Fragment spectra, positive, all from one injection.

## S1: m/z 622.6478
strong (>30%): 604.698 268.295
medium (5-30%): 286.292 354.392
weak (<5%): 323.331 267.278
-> The ion is C41H84NO2+. A better scan would help confirm this. Some main peaks are unassigned, so the spectrum may be mixed. tR 66.4 min.

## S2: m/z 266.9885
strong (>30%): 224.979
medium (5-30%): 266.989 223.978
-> Likely inorganic or metal-containing ion. (p = 0.80). tR 66.7 min.

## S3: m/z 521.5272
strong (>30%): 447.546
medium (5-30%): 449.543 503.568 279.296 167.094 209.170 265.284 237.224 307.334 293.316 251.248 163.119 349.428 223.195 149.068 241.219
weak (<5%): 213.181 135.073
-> Likely inorganic or metal-containing ion. A better scan would help confirm this. (p = 0.78). tR 66.8 min.

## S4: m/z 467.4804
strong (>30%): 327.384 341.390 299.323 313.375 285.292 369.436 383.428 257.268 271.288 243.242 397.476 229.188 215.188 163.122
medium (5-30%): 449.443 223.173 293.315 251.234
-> Tentative composition C31H63O2+. A better scan would help confirm this. Some main peaks are unassigned, so the spectrum may be mixed. tR 66.8 min.

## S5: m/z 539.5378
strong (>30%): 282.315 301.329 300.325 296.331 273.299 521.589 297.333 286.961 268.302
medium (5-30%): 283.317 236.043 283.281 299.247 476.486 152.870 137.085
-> Tentative composition C35H71O3+. A better scan would help confirm this. tR 66.8 min.

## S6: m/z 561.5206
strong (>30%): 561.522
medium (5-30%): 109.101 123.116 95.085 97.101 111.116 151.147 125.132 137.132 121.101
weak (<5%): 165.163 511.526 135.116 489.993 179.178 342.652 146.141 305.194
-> Ranked ion formulas (unconfirmed): C37H69O3+, score 0.28. Small ions: 151.147 C11H19+, 137.132 C10H17+, 125.132 C9H17+, 123.116 C9H15+, 121.101 C9H13+, 111.116 C8H15+, 109.101 C8H13+, 97.101 C7H13+, 95.085 C7H11+. tR 66.9 min.

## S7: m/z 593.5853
strong (>30%): 593.585 [precursor] 95.085 [C7H11+]
medium (5-30%): 239.237 [C16H31O+] 109.101 [C8H13+] 97.101 [C7H13+] 297.278 [C19H37O2+] 310.310 123.117 [C9H15+] 137.132 [C10H17+] 257.248 [C16H33O2+] 327.336 111.117 [C8H15+] 99.117 [C7H15+] 113.132 [C8H17+] 127.148 [C9H19+] 141.164 [C10H21+] 125.132 [C9H17+] 309.326
-> Tentative composition C39H77O3+. A better scan would help confirm this. (p = 0.71). tR 66.9 min.

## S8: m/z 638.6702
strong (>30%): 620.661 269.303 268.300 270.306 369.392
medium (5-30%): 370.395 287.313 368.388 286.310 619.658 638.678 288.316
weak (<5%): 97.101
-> Tentative composition C42H86NO2+. The selected precursor is its M+2 isotope peak. tR 67.1 min.

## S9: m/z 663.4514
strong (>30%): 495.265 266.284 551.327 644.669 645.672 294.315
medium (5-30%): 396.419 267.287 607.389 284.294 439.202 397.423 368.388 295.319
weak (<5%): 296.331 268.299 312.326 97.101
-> The ion is C42H64O4P+. A better scan would help confirm this. tR 67.3 min.

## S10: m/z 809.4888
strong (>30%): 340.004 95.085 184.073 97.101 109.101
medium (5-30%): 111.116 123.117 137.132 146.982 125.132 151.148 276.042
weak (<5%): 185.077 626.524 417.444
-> Small ions: 151.148 C11H19+, 137.132 C10H17+, 125.132 C9H17+, 123.117 C9H15+, 111.116 C8H15+, 109.101 C8H13+, 97.101 C7H13+, 95.085 C7H11+. tR 67.3 min.

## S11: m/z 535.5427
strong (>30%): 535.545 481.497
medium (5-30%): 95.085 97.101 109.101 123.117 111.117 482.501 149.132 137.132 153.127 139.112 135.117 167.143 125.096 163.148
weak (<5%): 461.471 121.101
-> Likely inorganic or metal-containing ion. A better scan would help confirm this. (p = 0.77). tR 67.4 min.

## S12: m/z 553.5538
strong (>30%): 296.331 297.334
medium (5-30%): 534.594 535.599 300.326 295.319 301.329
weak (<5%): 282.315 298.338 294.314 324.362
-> Likely inorganic or metal-containing ion. A better scan would help confirm this. (p = 0.78). tR 67.5 min.

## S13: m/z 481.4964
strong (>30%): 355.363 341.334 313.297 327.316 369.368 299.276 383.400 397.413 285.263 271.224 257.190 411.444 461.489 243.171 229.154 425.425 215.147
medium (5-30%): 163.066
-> Tentative composition C32H65O2+. A better scan would help confirm this. Some main peaks are unassigned, so the spectrum may be mixed. tR 67.5 min.

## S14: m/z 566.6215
strong (>30%): 300.326 [C19H42NO+] 566.625 [precursor]
medium (5-30%): 282.315 [C19H40N+] 520.580 [C36H74N+ loss of C2H6O] 267.268 [C18H35O+] 370.367 352.357
weak (<5%): 310.309 97.101 [C7H13+] 300.289 272.295 111.117 298.309 282.279 356.390
-> Tentative composition C38H80NO+. A better scan would help confirm this. (p = 0.73). tR 67.6 min.

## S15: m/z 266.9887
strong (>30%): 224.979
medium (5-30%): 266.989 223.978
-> Likely inorganic or metal-containing ion. (p = 0.80). tR 67.7 min.

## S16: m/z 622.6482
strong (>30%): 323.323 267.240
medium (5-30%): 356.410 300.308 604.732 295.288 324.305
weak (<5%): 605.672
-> Tentative composition C41H84NO2+. A better scan would help confirm this. Some main peaks are unassigned, so the spectrum may be mixed. tR 67.9 min.

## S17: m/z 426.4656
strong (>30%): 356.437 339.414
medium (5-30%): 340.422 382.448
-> The ion is C28H60NO+. A better scan would help confirm this. tR 68.2 min.

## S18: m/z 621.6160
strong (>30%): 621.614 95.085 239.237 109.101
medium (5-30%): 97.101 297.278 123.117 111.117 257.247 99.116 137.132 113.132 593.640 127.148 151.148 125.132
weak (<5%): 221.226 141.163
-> Ranked ion formulas (unconfirmed): C41H81O3+, score 0.81. If right, neutral C41H80O3, [M+H]+. If C41H81O3+: peaks explained: 297.278 C19H37O2+, 257.247 C16H33O2+, 239.237 C16H31O+, 221.226 C16H29+, 151.148 C11H19+, 141.163 C10H21+, 137.132 C10H17+, 127.148 C9H19+, 125.132 C9H17+, 123.117 C9H15+, 113.132 C8H17+, 111.117 C8H15+, 109.101 C8H13+, 99.116 C7H15+, 97.101 C7H13+, 95.085 C7H11+. tR 68.3 min.

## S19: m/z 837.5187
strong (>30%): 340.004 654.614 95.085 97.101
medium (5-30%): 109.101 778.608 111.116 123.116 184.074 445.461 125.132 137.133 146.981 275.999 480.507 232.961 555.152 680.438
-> Small ions: 137.133 C10H17+, 125.132 C9H17+, 123.116 C9H15+, 111.116 C8H15+, 109.101 C8H13+, 97.101 C7H13+, 95.085 C7H11+. tR 68.6 min.

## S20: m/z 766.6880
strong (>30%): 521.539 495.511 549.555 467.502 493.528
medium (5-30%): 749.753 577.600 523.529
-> The ion is C47H92NO6+. A better scan would help confirm this. tR 68.6 min.

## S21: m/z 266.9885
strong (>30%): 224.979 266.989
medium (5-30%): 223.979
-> Likely inorganic or metal-containing ion. (p = 0.80). tR 68.7 min.

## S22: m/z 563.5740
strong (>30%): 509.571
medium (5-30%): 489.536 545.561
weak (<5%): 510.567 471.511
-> Likely inorganic or metal-containing ion. (p = 0.80). tR 68.9 min.

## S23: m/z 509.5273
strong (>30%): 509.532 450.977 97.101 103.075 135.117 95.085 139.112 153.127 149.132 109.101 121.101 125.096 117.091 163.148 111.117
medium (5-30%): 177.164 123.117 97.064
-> Small ions: 163.148 C12H19+, 153.127 C10H17O+, 149.132 C11H17+, 139.112 C9H15O+, 135.117 C10H15+, 125.096 C8H13O+, 123.117 C9H15+, 121.101 C9H13+, 117.091 C6H13O2+, 111.117 C8H15+, 109.101 C8H13+, 103.075 C5H11O2+, 97.101 C7H13+, 97.064 C6H9O+, 95.085 C7H11+. tR 68.9 min.

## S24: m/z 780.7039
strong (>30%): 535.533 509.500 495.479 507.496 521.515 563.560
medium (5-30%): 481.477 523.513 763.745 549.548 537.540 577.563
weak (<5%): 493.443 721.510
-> Tentative composition C48H94NO6+. A better scan would help confirm this. tR 69.1 min.

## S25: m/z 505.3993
strong (>30%): 95.085 [C7H11+] 97.101 [C7H13+] 109.101 [C8H13+] 123.117 [C9H15+] 179.795
medium (5-30%): 193.844 431.907 250.053 168.856 231.258 168.096 295.955 191.952 127.111 [C8H15O+] 92.904
-> Tentative composition C30H53N2O4+. A better scan would help confirm this. (p = 0.71). tR 69.2 min.

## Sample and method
Source: Homo sapiens
Mass spectrometer: LTQ Orbitrap Velos
Method: lipidomics, positive mode
Treatment: MERS-CoV delta16 mutant infection
Material: Calu-3 2B4 cells
Time: 7 hours
Project: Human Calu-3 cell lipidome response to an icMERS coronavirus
